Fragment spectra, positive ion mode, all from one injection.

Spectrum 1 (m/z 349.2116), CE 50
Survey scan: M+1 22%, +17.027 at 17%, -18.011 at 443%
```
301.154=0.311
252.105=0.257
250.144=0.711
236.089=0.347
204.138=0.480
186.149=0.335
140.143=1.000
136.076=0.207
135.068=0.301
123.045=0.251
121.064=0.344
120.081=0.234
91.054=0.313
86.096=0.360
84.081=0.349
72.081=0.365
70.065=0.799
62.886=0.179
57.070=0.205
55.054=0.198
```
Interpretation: Likely formula C19H28N2O4 ([M+H]+, ion C19H29N2O4+). Likely class: Carboxylic acids and derivatives. Confidence 0.86. RT = 94 s.
Peaks:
55.054: C4H7+
57.070: C4H9+
70.065: C4H8N+
72.081: C4H10N+
84.081: C5H10N+
86.096: C5H12N+
91.054: C7H7+
120.081: C8H10N+
121.064: C8H9O+
123.045: C7H7O2+
135.068: C8H9NO+•
136.076: C8H10NO+
140.143: C9H18N+
186.149: C10H20NO2+
204.138: C13H18NO+
250.144: C14H20NO3+ (C5H9NO lost)
301.154: C17H21N2O3+ (C2H8O lost)

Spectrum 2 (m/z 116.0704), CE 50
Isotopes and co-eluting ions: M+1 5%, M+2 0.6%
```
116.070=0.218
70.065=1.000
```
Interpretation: Likely formula C5H9NO2 ([M+H]+, ion C5H10NO2+). Likely class: Carboxylic acids and derivatives. This scan alone may not settle the call. Confidence 0.78. RT = 94 s.
Ranked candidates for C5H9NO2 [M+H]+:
Proline, O=C(O)C1CCCN1 0.33
not listed 0.67
Peaks:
70.065: C4H8N+ (CH2O2 lost)
116.070: C5H10NO2+ precursor

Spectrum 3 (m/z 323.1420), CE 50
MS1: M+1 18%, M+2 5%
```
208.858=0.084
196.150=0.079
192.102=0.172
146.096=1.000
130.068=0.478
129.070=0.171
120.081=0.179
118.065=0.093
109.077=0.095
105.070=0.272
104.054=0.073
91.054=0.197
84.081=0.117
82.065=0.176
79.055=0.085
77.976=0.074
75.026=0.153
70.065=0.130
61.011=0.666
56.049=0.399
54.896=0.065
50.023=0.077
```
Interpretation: Likely formula C16H22N2O3S ([M+H]+, ion C16H23N2O3S+). Likely class: Carboxylic acids and derivatives. Confidence 0.76. RT = 95 s.
Peaks:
56.049: C3H6N+
61.011: C2H5S+
70.065: C4H8N+
75.026: C3H7S+
79.055: C6H7+
82.065: C5H8N+
84.081: C5H10N+
91.054: C7H7+
105.070: C8H9+
109.077: C6H9N2+
118.065: C8H8N+
120.081: C8H10N+
129.070: C10H9+
130.068: C6H12NS+
146.096: C10H12N+
192.102: C11H14NO2+

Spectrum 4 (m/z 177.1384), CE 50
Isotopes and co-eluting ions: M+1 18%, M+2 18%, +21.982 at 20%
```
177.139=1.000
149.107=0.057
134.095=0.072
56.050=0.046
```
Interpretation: Likely formula C11H16N2 ([M+H]+, ion C11H17N2+). Confidence 0.77. RT = 95 s.
Ranked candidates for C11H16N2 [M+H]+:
1-(3-Methylphenyl)piperazine, Cc1cccc(N2CCNCC2)c1 0.28
12-methyl-1,4-diazabicyclo[5.5.0]dodeca-7,8,11-triene, CC1=CCC=C=C2CCNCCN21 0.06
1-methyl-4-(pyrrol-1-ylmethyl)-3,6-dihydro-2H-pyridine, CN1CC=C(Cn2cccc2)CC1 0.05
not listed 0.61
Peaks:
56.050: C3H6N+
149.107: C9H13N2+ (C2H4 lost)
177.139: C11H17N2+ precursor

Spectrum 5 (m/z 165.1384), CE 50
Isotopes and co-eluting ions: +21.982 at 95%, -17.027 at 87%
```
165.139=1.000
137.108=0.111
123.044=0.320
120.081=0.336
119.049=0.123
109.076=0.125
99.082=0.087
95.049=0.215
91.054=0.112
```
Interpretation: Tentative composition C10H17N2+. RT = 95 s

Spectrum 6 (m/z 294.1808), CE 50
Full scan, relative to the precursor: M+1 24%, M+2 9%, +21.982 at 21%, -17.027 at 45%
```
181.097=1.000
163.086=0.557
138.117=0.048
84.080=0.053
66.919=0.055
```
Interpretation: Likely formula C15H23N3O3 ([M+H]+, ion C15H24N3O3+). Likely class: Carboxylic acids and derivatives. Confidence 0.86. RT = 95 s.
Peaks:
84.080: C5H10N+
163.086: C9H11N2O+
181.097: C9H13N2O2+

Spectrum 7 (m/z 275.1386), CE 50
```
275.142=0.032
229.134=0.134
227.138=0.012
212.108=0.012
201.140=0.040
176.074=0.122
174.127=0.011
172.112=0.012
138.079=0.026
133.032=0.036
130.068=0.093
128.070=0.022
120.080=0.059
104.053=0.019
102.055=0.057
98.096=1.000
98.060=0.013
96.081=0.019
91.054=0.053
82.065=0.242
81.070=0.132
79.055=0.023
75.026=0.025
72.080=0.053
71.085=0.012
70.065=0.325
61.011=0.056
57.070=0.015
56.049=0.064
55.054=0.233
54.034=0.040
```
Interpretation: Likely formula C15H18N2O3 ([M+H]+, ion C15H19N2O3+). This scan alone may not settle the call. Confidence 0.91. The spectrum may be mixed. RT = 96 s.
Peaks:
55.054: C4H7+
56.049: C3H6N+
70.065: C4H8N+
72.080: C4H10N+
81.070: C6H9+
82.065: C5H8N+
91.054: C7H7+
98.096: C6H12N+
102.055: C4H8NO2+
120.080: C8H10N+
229.134: C14H17N2O+ (CH2O2 lost)

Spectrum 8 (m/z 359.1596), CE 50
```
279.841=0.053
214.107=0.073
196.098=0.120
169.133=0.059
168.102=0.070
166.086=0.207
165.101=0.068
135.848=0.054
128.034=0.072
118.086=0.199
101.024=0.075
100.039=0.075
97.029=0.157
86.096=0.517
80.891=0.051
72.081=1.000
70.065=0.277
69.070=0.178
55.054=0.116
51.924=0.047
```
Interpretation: Likely formula C19H22N2O5 ([M+H]+, ion C19H23N2O5+). Likely class: Carboxylic acids and derivatives. This scan alone may not settle the call. Confidence 0.89. The spectrum may be mixed. RT = 96 s.
Peaks:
55.054: C4H7+
69.070: C5H9+
70.065: C4H8N+
72.081: C4H10N+
86.096: C5H12N+
97.029: C5H5O2+
100.039: C4H6NO2+
101.024: C4H5O3+
118.086: C5H12NO2+
128.034: C5H6NO3+
165.101: C9H13N2O+
166.086: C9H12NO2+
168.102: C9H14NO2+
169.133: C9H17N2O+
214.107: C10H16NO4+

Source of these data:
Acquired on: Thermo Orbitrap Exploris 240
Run type: pooled QC
Run details: material: Bacterial cells
Data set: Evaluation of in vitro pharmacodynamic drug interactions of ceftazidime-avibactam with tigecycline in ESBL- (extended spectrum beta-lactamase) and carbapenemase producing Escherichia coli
